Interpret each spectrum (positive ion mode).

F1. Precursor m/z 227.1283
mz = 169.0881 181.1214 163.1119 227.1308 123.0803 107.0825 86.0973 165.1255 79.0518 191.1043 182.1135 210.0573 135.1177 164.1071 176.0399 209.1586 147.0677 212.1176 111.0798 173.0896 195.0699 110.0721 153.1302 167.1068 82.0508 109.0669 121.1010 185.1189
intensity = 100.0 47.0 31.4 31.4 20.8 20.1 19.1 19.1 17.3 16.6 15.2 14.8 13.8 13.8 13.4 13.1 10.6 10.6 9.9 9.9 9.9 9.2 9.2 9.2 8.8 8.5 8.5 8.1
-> Mass differences fit CH2O2 + H2O to 163.1119. Fragments with one fitting formula: 135.1177 C10H15+, 121.1010 C9H13+, 86.0973 C5H12N+. Often a marker: 86.0973 (leucine or isoleucine immonium); isomers are possible. RT = 198 s

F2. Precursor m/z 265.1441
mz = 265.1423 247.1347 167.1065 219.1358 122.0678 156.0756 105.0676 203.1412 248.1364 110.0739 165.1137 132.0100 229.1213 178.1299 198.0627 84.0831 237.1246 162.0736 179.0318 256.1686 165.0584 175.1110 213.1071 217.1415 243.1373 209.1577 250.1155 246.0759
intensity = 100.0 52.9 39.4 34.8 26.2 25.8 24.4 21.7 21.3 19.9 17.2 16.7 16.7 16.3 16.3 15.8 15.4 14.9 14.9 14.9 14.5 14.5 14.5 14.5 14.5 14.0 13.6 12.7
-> Ion C15H21O4+, likely [M+H]+ of C15H20O4; structure open. RT = 199 s

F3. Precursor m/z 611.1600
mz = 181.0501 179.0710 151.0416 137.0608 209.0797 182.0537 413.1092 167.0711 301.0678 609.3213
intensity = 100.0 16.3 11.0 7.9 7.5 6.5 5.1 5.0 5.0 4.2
ann = [C9H9O4+] [C10H11O3+] - [C8H9O2+] [C11H13O4+] - [C18H21O11+] [C9H11O3+] - -
-> Tentative composition C27H31O16+. RT = 200 s

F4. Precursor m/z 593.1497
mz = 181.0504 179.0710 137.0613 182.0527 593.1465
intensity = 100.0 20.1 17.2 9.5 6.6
ann = [C9H9O4+] [C10H11O3+] - - [C27H29O15+ (precursor)]
-> Tentative composition C27H29O15+. A better scan would help confirm this. RT = 200 s

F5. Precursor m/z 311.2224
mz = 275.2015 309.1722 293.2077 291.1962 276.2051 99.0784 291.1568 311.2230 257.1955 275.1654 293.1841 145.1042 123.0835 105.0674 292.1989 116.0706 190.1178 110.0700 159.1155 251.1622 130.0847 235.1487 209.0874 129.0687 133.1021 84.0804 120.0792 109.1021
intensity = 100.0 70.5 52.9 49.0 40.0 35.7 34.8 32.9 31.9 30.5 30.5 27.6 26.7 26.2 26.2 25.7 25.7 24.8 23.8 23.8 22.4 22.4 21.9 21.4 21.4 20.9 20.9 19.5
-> Mass differences fit 2 H2O to 275.2015. Fragments with one fitting formula: 133.1021 C10H13+, 109.1021 C8H13+, 84.0804 C5H10N+. Often a marker: 84.0804 (lysine or pipecolate immonium); isomers are possible. RT = 202 s

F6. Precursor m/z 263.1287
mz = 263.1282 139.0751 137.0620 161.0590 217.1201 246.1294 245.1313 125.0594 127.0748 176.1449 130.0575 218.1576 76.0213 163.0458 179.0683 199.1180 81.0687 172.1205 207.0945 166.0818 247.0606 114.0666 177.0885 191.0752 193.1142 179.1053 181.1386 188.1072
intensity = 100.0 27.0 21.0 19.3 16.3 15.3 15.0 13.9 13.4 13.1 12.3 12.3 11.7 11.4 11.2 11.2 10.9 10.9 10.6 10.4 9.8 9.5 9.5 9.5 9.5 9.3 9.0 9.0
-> The ion is C15H19O4+. RT = 203 s

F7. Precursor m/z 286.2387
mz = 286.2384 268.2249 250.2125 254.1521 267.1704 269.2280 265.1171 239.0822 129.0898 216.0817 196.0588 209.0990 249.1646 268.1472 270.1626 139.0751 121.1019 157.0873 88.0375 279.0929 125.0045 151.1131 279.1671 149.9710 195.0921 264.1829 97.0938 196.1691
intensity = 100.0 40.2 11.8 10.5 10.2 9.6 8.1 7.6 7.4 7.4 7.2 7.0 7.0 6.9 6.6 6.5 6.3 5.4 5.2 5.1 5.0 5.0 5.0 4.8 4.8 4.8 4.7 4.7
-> Tentative composition C16H32NO3+. RT = 203 s

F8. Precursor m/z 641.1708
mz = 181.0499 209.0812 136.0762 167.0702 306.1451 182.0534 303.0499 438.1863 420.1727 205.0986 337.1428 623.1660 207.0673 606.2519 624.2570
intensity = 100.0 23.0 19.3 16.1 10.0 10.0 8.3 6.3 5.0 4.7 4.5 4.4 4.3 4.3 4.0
ann = [C9H9O4+] [C11H13O4+] - [C9H11O3+] [C17H22O5+•] - [C15H11O7+] - - - [C21H21O4+] [C28H31O16+] - - -
-> Tentative composition C28H33O17+. RT = 204 s

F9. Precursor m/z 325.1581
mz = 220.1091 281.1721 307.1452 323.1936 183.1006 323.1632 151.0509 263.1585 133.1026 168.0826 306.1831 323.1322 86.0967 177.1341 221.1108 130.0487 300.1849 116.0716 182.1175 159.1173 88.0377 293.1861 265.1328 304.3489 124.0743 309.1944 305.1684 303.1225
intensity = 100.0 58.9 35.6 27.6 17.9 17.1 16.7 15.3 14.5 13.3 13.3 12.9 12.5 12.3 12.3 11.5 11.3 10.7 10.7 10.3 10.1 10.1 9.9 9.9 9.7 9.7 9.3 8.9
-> Fragments with one fitting formula: 159.1173 C12H15+, 133.1026 C10H13+, 116.0716 C5H10NO2+, 86.0967 C5H12N+. RT = 204 s

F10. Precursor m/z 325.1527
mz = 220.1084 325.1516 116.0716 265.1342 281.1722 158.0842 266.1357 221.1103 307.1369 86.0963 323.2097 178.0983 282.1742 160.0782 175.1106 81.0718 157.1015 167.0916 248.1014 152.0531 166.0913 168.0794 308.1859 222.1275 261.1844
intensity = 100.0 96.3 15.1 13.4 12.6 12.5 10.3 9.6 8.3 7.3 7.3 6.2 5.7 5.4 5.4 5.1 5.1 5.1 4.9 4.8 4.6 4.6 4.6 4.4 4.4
ann = [C14H15NNa+] [C17H22N2NaO3+ (precursor)] [C5H10NO2+] [C17H17N2O+] - [C10H10N2+•] - - - [C5H12N+] - - - - - - [C12H13+] - - - - [C10H11NNa+] - [C16H16N+] -
-> Ion C17H22N2NaO3+, likely [M+Na]+ of C17H22N2O3; structure open. Another ion of the same compound would help confirm this. RT = 205 s

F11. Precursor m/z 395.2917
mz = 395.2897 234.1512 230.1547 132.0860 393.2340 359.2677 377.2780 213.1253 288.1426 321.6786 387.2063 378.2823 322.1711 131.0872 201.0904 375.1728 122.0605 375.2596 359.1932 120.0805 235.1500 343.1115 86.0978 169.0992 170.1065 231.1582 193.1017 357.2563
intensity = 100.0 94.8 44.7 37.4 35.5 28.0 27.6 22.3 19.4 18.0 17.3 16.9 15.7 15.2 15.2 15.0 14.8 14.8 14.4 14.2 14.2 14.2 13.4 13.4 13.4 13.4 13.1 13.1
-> Tentative composition C22H39N2O4+. A better scan would help confirm this. Much of the strong signal is not assigned to this ion. RT = 206 s

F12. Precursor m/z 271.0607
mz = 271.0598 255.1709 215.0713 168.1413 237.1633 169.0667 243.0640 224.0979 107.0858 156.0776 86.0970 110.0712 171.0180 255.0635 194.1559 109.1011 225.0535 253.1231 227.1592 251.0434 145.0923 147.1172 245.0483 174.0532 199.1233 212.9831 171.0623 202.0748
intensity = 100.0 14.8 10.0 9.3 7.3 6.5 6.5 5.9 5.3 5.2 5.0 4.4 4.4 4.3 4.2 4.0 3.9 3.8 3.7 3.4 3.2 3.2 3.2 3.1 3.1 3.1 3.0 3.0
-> Fragments with one fitting formula: 86.0970 C5H12N+. Often a marker: 86.0970 (leucine or isoleucine immonium); isomers are possible. RT = 207 s

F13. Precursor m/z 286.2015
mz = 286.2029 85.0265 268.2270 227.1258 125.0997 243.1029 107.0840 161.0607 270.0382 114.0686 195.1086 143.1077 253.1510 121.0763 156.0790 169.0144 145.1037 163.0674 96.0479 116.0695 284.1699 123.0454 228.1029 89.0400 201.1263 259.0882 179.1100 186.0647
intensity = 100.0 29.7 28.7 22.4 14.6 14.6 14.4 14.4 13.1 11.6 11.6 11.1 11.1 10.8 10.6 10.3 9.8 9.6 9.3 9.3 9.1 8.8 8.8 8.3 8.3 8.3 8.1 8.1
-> Tentative composition C15H28NO4+. RT = 208 s

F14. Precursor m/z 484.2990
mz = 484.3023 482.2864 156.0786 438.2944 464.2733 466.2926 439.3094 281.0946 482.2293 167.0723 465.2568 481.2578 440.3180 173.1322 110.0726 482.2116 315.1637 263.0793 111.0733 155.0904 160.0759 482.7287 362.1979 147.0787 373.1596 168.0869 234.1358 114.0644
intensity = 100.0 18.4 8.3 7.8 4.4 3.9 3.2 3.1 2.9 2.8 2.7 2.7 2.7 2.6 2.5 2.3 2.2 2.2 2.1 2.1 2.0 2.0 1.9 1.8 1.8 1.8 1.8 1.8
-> Mass differences fit CH2O2 to 438.2944. RT = 209 s

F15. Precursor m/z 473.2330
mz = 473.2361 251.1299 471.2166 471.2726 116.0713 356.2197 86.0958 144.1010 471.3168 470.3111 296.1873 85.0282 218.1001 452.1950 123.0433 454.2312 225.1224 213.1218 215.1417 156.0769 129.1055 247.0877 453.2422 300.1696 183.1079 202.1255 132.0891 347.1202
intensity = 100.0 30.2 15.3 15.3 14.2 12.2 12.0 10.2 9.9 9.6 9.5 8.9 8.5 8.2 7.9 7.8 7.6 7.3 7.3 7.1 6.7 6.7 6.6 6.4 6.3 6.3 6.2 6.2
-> Fragments with one fitting formula: 116.0713 C5H10NO2+, 86.0958 C5H12N+, 85.0282 C4H5O2+. Often a marker: 86.0958 (leucine or isoleucine immonium); isomers are possible. RT = 209 s

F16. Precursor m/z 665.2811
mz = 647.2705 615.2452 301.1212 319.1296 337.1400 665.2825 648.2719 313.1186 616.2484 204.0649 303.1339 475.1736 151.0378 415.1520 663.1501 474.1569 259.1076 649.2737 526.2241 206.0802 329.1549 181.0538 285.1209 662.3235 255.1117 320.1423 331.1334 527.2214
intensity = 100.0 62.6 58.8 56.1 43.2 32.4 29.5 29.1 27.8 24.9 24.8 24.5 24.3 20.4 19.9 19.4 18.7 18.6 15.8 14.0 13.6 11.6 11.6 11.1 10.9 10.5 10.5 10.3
ann = [C34H39N4O9+] [C33H35N4O8+] - [C16H19N2O5+] [C16H21N2O6+] [C34H41N4O10+ (precursor)] - [C17H17N2O4+] - [C11H10NO3+] [C16H19N2O4+] - [C6H5N3O2+•] - - [C27H24NO7+] [C14H15N2O3+] - [C32H32NO6+] - - [C12H7NO+•] [C11H17N4O5+] - [C15H15N2O2+] - - [C31H31N2O6+]
-> Tentative composition C34H41N4O10+. RT = 209 s

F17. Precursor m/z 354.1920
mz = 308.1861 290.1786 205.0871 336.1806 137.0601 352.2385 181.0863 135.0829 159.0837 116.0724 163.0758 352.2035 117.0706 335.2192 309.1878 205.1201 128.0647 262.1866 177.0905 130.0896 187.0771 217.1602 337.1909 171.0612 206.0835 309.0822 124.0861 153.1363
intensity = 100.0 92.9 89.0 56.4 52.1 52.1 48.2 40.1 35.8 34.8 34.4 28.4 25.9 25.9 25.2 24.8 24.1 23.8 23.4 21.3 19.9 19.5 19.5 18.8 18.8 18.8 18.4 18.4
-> Ion C18H28NO6+, likely [M+H]+ of C18H27NO6; structure open. RT = 211 s

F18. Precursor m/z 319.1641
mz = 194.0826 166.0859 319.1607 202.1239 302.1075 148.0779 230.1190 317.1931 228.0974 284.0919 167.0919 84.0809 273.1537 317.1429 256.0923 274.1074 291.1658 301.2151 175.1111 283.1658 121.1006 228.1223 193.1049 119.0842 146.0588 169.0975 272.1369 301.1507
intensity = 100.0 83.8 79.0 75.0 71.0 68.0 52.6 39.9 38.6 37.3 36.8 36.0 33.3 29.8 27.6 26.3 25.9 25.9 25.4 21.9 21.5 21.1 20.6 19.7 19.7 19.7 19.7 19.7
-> Mass differences fit C2H7N to 274.1074. Fragments with one fitting formula: 84.0809 C5H10N+. Often a marker: 84.0809 (lysine or pipecolate immonium); isomers are possible. Ranked ion formulas (unconfirmed): C17H23N2O4+, score 0.20. RT = 212 s

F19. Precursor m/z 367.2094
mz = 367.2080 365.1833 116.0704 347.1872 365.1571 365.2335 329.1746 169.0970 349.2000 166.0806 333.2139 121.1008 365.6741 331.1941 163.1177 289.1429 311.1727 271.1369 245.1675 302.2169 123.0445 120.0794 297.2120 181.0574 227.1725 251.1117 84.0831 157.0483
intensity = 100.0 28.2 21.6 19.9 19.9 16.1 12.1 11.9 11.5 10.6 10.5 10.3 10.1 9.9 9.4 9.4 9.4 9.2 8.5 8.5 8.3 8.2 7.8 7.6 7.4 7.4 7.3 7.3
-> Mass differences fit H2O to 349.2000. Fragments with one fitting formula: 121.1008 C9H13+, 116.0704 C5H10NO2+. RT = 213 s

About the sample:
Species: Mus musculus
Instrument: maXis
Preparation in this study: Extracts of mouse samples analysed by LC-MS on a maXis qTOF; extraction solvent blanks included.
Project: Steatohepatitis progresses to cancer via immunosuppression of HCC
Tags: HCC, NAFLD, NASH
MassIVE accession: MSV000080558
